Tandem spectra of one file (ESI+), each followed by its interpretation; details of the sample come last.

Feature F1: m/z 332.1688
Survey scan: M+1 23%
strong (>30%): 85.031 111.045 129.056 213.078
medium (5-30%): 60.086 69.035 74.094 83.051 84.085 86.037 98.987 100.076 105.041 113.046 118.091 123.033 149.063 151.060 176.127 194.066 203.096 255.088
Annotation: Tentative composition C15H26NO7+. Confidence 0.59. It comes off at 374 s.
Fragment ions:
  255.088 = C12H15O6+ loss of C3H11NO
  213.078 = C10H13O5+
  194.066 = C6H12NO6+
  151.060 = C5H11O5+
  129.056 = C6H9O3+
  111.045 = C6H7O2+
  100.076 = C5H10NO+
  83.051 = C5H7O+
  69.035 = C4H5O+

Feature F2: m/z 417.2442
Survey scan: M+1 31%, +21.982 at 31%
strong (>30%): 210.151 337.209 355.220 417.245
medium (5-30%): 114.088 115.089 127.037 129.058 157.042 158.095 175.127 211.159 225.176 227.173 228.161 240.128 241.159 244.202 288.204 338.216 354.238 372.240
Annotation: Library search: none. No formula scored well. Precursor loses C5H7NO3 to 288.204. Low-mass fragments fit 115.089 C5H11N2O+. It comes off at 374 s.

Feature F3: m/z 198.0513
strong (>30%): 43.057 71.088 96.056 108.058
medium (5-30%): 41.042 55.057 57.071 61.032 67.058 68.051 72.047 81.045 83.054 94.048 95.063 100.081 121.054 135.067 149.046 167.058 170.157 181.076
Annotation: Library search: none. No formula scored well. Low-mass fragments fit 68.051 C4H6N+. It comes off at 375 s.

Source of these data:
Sample origin: Haliotis discus hannai
Instrument: ABI Sciex 5600 TripleTOF
Study design: Juvenile Pacific abalone were acclimated at 10 °C or 30 °C for 62 days, then exposed to acute 31 °C heat stress. Hepatopancreas metabolomes were compared before and after heat exposure to study metabolic adaptation to heat.
Treatment: 31 °C acute heat for 3 hours
Method: positive ion mode, HILIC
Material: hepatopancreas
Acclimation: 30 °C for 62 days
This injection: chromatography: HILIC; Acquity UPLC BEH Amide (100 x 2.1mm, 1.7µm)
Dataset: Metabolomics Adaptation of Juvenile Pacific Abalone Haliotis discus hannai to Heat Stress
